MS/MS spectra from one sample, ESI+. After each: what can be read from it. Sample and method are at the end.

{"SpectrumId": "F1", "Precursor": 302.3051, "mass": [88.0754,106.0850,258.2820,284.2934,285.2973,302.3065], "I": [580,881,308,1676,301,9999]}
Ion C18H40NO2+, likely [M+H]+ of C18H39NO2; structure open. Confidence 0.88. Retention time: 386 s.
Structure candidates, most likely first: 2,2'-(Tetradecylimino)diethanol, CCCCCCCCCCCCCCN(CCO)CCO as [M+H]+, p=0.07; stearic acid, CCCCCCCCCCCCCCCCCC(=O)O as [M+NH4]+, p=0.07; other, p=0.86
Assigned peaks: 302.3065 C18H40NO2+ precursor; 284.2934 C18H38NO+ loss of H2O; 88.0754 C4H10NO+

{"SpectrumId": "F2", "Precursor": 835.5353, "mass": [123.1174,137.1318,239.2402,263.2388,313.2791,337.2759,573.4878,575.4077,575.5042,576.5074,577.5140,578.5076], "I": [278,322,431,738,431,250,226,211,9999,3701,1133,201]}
A weak lead: PI 34:2, C43H79O13P, [M+H]+. Confidence 0.64. Retention time: 508 s.
Assigned peaks: 575.5042 C37H67O4+

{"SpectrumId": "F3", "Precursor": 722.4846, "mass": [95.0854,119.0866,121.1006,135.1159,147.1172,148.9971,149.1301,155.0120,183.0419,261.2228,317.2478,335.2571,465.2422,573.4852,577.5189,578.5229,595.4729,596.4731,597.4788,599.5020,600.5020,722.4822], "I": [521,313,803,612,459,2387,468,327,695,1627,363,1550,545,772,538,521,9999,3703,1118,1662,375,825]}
Low-mass fragments fit 121.1006 C9H13+, 95.0854 C7H11+. Retention time: 558 s.

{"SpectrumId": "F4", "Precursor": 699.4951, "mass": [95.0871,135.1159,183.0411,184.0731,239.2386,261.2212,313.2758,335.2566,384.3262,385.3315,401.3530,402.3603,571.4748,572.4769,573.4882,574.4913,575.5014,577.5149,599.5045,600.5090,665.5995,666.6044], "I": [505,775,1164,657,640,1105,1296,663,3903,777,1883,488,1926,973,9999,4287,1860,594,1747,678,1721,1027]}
Best ion formula, uncertain: C39H72O8P+. Another ion of the same compound would help confirm this. Confidence 0.61. Retention time: 576 s.
Assigned peaks: 599.5045 C39H67O4+ loss of H5O4P; 575.5014 C37H67O4+; 573.4882 C37H65O4+; 571.4748 C37H63O4+; 335.2566 C21H35O3+; 313.2758 C19H37O3+; 261.2212 C18H29O+; 183.0411 C5H12O5P+; 135.1159 C10H15+

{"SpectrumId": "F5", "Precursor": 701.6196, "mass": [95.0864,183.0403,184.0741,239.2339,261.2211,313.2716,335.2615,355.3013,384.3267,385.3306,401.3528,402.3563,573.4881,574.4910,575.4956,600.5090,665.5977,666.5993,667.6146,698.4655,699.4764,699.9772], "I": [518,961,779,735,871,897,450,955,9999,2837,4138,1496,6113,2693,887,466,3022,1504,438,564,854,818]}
Best ion formula, uncertain: C44H81N2O4+. Confidence 0.52. Retention time: 577 s.
Structure candidates for C44H80N2O4 [M+H]+, most likely first: CCCCCCC(O)CCCCCCCCCCC(=O)NCc1cccc(CNC(=O)CCCCCCCCCCC(O)CCCCCC)c1, p=0.14; CCCCCCC(O)CCCCCCCCCCC(=O)NCc1ccc(CNC(=O)CCCCCCCCCCC(O)CCCCCC)cc1, p=0.08; other, p=0.78
Assigned peaks: 665.5977 C44H77N2O2+ loss of 2 H2O; 573.4881 C37H65O4+; 401.3528 C26H45N2O+; 384.3267 C26H42NO+; 355.3013 C25H39O+; 261.2211 C18H29O+; 183.0403 C7H7N2O4+; 95.0864 C7H11+

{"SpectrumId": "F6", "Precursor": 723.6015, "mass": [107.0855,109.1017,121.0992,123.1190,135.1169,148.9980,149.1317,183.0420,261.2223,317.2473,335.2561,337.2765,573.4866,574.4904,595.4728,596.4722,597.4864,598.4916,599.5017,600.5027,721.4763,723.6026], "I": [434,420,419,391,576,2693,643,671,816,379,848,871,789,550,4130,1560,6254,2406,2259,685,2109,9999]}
Ion C44H80N2NaO4+, likely [M+Na]+ of C44H80N2O4; structure open. Another ion of the same compound would help confirm this. Confidence 0.70. Retention time: 577 s.
Assigned peaks: 723.6026 C44H80N2NaO4+ precursor; 595.4728 C37H64NaO4+; 337.2765 C24H35N+•; 317.2473 C21H33O2+; 261.2223 C18H29O+; 183.0420 C10H8NaO2+; 149.1317 C11H17+; 135.1169 C10H15+; 109.1017 C8H13+; 107.0855 C8H11+

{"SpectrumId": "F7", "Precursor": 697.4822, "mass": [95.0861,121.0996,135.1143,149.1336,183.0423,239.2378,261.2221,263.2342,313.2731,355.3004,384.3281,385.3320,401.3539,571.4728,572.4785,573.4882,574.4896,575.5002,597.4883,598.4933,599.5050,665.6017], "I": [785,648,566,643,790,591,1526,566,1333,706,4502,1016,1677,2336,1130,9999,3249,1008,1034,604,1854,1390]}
Ion C39H70O8P+, likely [M+H]+ of C39H69O8P; structure open. Confidence 0.80. Retention time: 578 s.
Assigned peaks: 599.5050 C39H67O4+ loss of H3PO4; 597.4883 C39H65O4+ loss of H5O4P; 575.5002 C37H67O4+; 573.4882 C37H65O4+; 571.4728 C37H63O4+; 355.3004 C25H39O+; 313.2731 C19H37O3+; 261.2221 C18H29O+; 239.2378 C16H31O+; 183.0423 C5H12O5P+; 95.0861 C7H11+

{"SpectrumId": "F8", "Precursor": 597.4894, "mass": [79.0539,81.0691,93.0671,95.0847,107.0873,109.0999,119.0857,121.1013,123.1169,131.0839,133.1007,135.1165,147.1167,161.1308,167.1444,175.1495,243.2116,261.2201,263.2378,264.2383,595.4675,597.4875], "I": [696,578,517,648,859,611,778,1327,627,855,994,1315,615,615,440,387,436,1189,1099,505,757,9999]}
Best ion formula, uncertain: C39H65O4+. Confidence 0.68. Retention time: 586 s.
Assigned peaks: 597.4875 C39H65O4+ precursor; 263.2378 C18H31O+; 261.2201 C18H29O+; 243.2116 C18H27+; 147.1167 C11H15+; 135.1165 C10H15+; 133.1007 C10H13+; 123.1169 C9H15+; 121.1013 C9H13+; 119.0857 C9H11+; 95.0847 C7H11+; 81.0691 C6H9+; 79.0539 C6H7+

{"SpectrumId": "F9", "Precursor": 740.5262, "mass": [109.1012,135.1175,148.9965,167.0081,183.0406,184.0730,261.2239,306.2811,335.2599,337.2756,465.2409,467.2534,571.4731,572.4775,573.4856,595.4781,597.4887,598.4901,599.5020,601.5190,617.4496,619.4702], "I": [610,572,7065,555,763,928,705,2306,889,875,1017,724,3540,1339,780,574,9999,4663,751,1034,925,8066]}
Best ion formula, uncertain: C41H75NO8P+. Likely class: Glycerophospholipids. Confidence 0.88. Retention time: 589 s.
Assigned peaks: 619.4702 C34H68O7P+; 601.5190 C39H69O4+; 599.5020 C39H67O4+; 573.4856 C37H65O4+; 571.4731 C37H63O4+; 467.2534 C25H40O6P+; 337.2756 C21H37O3+; 335.2599 C21H35O3+; 306.2811 C20H36NO+; 184.0730 C5H15NO4P+; 183.0406 C5H12O5P+; 135.1175 C10H15+; 109.1012 C8H13+

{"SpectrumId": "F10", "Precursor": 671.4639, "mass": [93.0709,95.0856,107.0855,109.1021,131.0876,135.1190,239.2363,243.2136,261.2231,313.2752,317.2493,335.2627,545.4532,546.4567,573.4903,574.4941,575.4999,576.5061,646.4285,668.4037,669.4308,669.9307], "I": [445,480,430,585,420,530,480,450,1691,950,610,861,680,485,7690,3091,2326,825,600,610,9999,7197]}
Best ion formula, uncertain: C37H68O8P+. Some main peaks are unassigned, so the spectrum may be mixed. Retention time: 589 s.

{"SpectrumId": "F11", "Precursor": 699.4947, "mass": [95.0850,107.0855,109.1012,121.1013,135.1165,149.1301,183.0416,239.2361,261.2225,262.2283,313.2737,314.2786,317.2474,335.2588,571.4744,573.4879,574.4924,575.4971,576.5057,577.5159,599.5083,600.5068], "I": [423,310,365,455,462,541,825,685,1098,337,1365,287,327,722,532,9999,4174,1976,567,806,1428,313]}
[M+H]+ of C39H71O8P; a weak lead is CCC=CCC=CCC=CCCCCCCCC(=O)OC(COC(=O)CCCCCCCCCCCCCCC)COP(=O)(O)OCC or something close to it. Likely class: Glycerophospholipids. Confidence 0.67. Retention time: 607 s.
Structure candidates for C39H71O8P [M+H]+, most likely first: CCC=CCC=CCC=CCCCCCCCC(=O)OC(COC(=O)CCCCCCCCCCCCCCC)COP(=O)(O)OCC, p=0.67; CCC=CCC=CCC=CCCCCCCCC(=O)OCC(COP(=O)(O)OCC)OC(=O)CCCCCCCCCCCCCCC (in silico), p=0.04; other, p=0.29
Assigned peaks: 577.5159 C37H69O4+; 573.4879 C37H65O4+; 571.4744 C37H63O4+; 335.2588 C21H35O3+; 313.2737 C19H37O3+; 261.2225 C18H29O+; 239.2361 C16H31O+; 183.0416 C5H12O5P+; 135.1165 C10H15+; 121.1013 C9H13+; 95.0850 C7H11+

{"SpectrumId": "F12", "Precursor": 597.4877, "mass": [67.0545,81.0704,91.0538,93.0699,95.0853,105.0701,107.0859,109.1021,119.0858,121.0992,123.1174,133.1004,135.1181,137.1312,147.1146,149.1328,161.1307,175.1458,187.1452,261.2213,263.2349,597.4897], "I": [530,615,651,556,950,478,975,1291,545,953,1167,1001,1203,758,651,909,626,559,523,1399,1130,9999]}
Ion C39H65O4+, likely [M+H-H2O]+ of C39H66O5; structure open. Likely class: Glycerolipids. Confidence 0.85. Retention time: 617 s.
Assigned peaks: 597.4897 C39H65O4+ precursor; 261.2213 C18H29O+; 149.1328 C11H17+; 133.1004 C10H13+; 123.1174 C9H15+; 119.0858 C9H11+; 109.1021 C8H13+; 107.0859 C8H11+; 105.0701 C8H9+; 95.0853 C7H11+; 93.0699 C7H9+; 91.0538 C7H7+; 81.0704 C6H9+; 67.0545 C5H7+

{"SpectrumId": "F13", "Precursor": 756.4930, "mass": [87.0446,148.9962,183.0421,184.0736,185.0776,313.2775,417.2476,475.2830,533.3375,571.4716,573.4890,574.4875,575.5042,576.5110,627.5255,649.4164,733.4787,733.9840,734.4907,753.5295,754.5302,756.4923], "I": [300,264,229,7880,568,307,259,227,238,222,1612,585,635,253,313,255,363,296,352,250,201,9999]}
Likely the lipid LPC 36:10 (C44H70NO7P, [M+H]+). A better scan would help confirm this. Confidence 0.71. Retention time: 620 s.
Assigned peaks: 756.4923 C44H71NO7P+ precursor; 575.5042 C37H67O4+; 573.4890 C37H65O4+; 184.0736 C5H15NO4P+

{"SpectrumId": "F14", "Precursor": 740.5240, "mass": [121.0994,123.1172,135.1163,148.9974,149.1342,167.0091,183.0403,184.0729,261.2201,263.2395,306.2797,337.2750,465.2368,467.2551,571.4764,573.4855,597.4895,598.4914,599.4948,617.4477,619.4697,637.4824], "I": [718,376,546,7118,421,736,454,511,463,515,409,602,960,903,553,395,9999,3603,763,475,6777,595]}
Best ion formula, uncertain: C41H75NO8P+. Confidence 0.88. Retention time: 620 s.
Assigned peaks: 619.4697 C34H68O7P+; 597.4895 C39H65O4+; 467.2551 C25H40O6P+; 337.2750 C21H37O3+; 306.2797 C20H36NO+; 261.2201 C18H29O+; 184.0729 C5H15NO4P+; 135.1163 C10H15+

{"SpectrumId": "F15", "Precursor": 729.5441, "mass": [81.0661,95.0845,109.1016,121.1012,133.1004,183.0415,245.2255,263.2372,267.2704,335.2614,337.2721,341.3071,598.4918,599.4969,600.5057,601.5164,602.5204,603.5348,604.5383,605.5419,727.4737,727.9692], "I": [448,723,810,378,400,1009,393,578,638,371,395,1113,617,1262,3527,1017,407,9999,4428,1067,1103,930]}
[M+H]+ of C41H77O8P; a weak lead is CCCCCC=CCC=CCCCCCCCC(=O)OC(COC(=O)CCCCCCCCCCCCCCCCC)COP(=O)(O)OCC or something close to it. Confidence 0.62. Retention time: 621 s.
Structure candidates for C41H77O8P [M+H]+, most likely first: CCCCCC=CCC=CCCCCCCCC(=O)OC(COC(=O)CCCCCCCCCCCCCCCCC)COP(=O)(O)OCC, p=0.62; other, p=0.38
Assigned peaks: 603.5348 C39H71O4+; 601.5164 C39H69O4+; 341.3071 C21H41O3+; 263.2372 C18H31O+; 183.0415 C5H12O5P+; 133.1004 C10H13+; 109.1016 C8H13+; 95.0845 C7H11+

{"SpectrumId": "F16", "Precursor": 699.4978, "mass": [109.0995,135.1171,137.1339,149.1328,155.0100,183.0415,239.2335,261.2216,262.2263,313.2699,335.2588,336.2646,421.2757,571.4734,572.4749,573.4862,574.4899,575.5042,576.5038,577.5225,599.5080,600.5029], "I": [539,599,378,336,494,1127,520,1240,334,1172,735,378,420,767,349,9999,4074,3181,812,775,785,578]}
[M+H]+ of C39H71O8P; a weak lead is CCC=CCC=CCC=CCCCCCCCC(=O)OC(COC(=O)CCCCCCCCCCCCCCC)COP(=O)(O)OCC or something close to it. Likely class: Glycerophospholipids. Confidence 0.66. Retention time: 640 s.
Structure candidates for C39H71O8P [M+H]+, most likely first: CCC=CCC=CCC=CCCCCCCCC(=O)OC(COC(=O)CCCCCCCCCCCCCCC)COP(=O)(O)OCC, p=0.66; CCC=CCC=CCC=CCCCCCCCC(=O)OCC(COP(=O)(O)OCC)OC(=O)CCCCCCCCCCCCCCC (in silico), p=0.04; other, p=0.30
Assigned peaks: 577.5225 C37H69O4+; 575.5042 C37H67O4+; 573.4862 C37H65O4+; 571.4734 C37H63O4+; 335.2588 C21H35O3+; 261.2216 C18H29O+; 183.0415 C5H12O5P+; 155.0100 C3H8O5P+; 135.1171 C10H15+

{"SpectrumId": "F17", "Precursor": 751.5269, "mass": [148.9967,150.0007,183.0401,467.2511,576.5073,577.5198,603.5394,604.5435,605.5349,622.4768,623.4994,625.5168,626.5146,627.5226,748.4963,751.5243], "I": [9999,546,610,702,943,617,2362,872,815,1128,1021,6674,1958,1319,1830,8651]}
Ion C41H77NaO8P+, likely [M+Na]+ of C41H77O8P; structure open. Likely class: Glycerophospholipids. Confidence 0.96. Retention time: 645 s.
Structure candidates for C41H77O8P [M+Na]+, most likely first: CCCCCCCCC=CCCCCCCCC(=O)OCC(COP(=O)(O)OCC)OC(=O)CCCCCCCC=CCCCCCCCC, p=0.30; CCCCCCCCC=CCCCCCCCC(=O)OCC(COP(=O)(OC)OC)OC(=O)CCCCCCCC=CCCCCCCCC, p=0.07; other, p=0.63
Assigned peaks: 751.5243 C41H77NaO8P+ precursor; 467.2511 C23H41NaO6P+; 148.9967 C2H7NaO4P+

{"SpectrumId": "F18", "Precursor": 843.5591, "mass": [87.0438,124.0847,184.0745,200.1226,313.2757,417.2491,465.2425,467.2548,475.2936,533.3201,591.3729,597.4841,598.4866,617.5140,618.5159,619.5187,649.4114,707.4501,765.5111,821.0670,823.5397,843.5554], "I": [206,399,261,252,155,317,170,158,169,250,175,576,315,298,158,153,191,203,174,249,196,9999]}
Mass differences fit C6H6 to 765.5111. Low-mass fragments fit 87.0438 C4H7O2+. Retention time: 650 s.

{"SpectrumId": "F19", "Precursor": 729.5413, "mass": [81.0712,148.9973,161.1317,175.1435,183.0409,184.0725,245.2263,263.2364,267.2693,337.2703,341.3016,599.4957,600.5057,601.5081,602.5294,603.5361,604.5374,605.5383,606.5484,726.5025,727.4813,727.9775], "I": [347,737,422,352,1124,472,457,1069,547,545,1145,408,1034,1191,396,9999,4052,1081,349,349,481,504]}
[M+H]+ of C41H77O8P; a weak lead is CCCCCC=CCC=CCCCCCCCC(=O)OC(COC(=O)CCCCCCCCCCCCCCCCC)COP(=O)(O)OCC or something close to it. Confidence 0.61. Retention time: 654 s.
Structure candidates for C41H77O8P [M+H]+, most likely first: CCCCCC=CCC=CCCCCCCCC(=O)OC(COC(=O)CCCCCCCCCCCCCCCCC)COP(=O)(O)OCC, p=0.61; other, p=0.39
Assigned peaks: 603.5361 C39H71O4+; 267.2693 C18H35O+; 263.2364 C18H31O+; 245.2263 C18H29+; 183.0409 C5H12O5P+; 161.1317 C12H17+

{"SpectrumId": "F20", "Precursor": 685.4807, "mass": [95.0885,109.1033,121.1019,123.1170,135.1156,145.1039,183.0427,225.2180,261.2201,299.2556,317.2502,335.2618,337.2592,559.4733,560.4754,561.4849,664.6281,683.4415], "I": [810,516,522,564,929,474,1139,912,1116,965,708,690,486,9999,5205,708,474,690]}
[M+H]+ of C38H69O8P; a weak lead is CCC=CCC=CCC=CCCCCCCCC(=O)OC(COC(=O)CCCCCCCCCCCCCC)COP(=O)(O)OCC or something close to it. Confidence 0.52. Retention time: 654 s.
Structure candidates for C38H69O8P [M+H]+, most likely first: CCC=CCC=CCC=CCCCCCCCC(=O)OC(COC(=O)CCCCCCCCCCCCCC)COP(=O)(O)OCC, p=0.52; other, p=0.48
Assigned peaks: 561.4849 C36H65O4+; 559.4733 C36H63O4+; 261.2201 C18H29O+; 183.0427 C5H12O5P+; 123.1170 C9H15+; 121.1019 C9H13+

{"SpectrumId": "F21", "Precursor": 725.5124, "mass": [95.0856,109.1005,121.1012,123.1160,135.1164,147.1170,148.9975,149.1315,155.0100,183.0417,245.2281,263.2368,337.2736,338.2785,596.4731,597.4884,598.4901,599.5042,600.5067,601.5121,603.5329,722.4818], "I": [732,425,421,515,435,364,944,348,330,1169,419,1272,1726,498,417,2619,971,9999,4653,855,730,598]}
Ion C41H74O8P+, likely [M+H]+ of C41H73O8P; structure open. Confidence 0.97. Retention time: 671 s.
Structure candidates for C41H73O8P [M+H]+, most likely first: CCCCCC=CCC=CCCCCCCCC(=O)OCC(COP(=O)(O)OCC)OC(=O)CCCCCCCC=CCC=CCCCCC, p=0.30; CCC=CCC=CCC=CCCCCCCCCCC(=O)OC(COC(=O)CCCCCCCC=CCCCCCC)COP(=O)(O)OCC, p=0.09; other, p=0.61
Assigned peaks: 603.5329 C39H71O4+; 599.5042 C39H67O4+; 337.2736 C21H37O3+; 263.2368 C18H31O+; 183.0417 C5H12O5P+; 135.1164 C10H15+; 123.1160 C9H15+; 121.1012 C9H13+; 109.1005 C8H13+; 95.0856 C7H11+

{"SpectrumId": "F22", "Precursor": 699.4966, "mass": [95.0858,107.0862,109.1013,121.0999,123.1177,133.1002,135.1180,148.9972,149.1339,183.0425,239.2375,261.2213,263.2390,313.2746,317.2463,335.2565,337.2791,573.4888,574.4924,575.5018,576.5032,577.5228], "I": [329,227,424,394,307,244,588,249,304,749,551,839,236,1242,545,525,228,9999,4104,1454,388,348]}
[M+H]+ of C39H71O8P; a weak lead is CCC=CCC=CCC=CCCCCCCCC(=O)OC(COC(=O)CCCCCCCCCCCCCCC)COP(=O)(O)OCC or something close to it. Confidence 0.68. Retention time: 672 s.
Structure candidates for C39H71O8P [M+H]+, most likely first: CCC=CCC=CCC=CCCCCCCCC(=O)OC(COC(=O)CCCCCCCCCCCCCCC)COP(=O)(O)OCC, p=0.68; CCC=CCC=CCC=CCCCCCCCC(=O)OCC(COP(=O)(O)OCC)OC(=O)CCCCCCCCCCCCCCC (in silico), p=0.04; other, p=0.28
Assigned peaks: 575.5018 C37H67O4+; 573.4888 C37H65O4+; 335.2565 C21H35O3+; 317.2463 C21H33O2+; 313.2746 C19H37O3+; 261.2213 C18H29O+; 239.2375 C16H31O+; 183.0425 C5H12O5P+; 109.1013 C8H13+

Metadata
MS platform: maXis
Study design: Global FoodOmics survey of metabolites in many fruits and vegetables, extracted with ethanol. Each run is a different food item, with no experimental treatment groups, plus blanks and a standard mix.
Run type: blank
Method: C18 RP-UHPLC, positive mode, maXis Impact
Study: GFOP - Food - Plate12 fruit vegetable
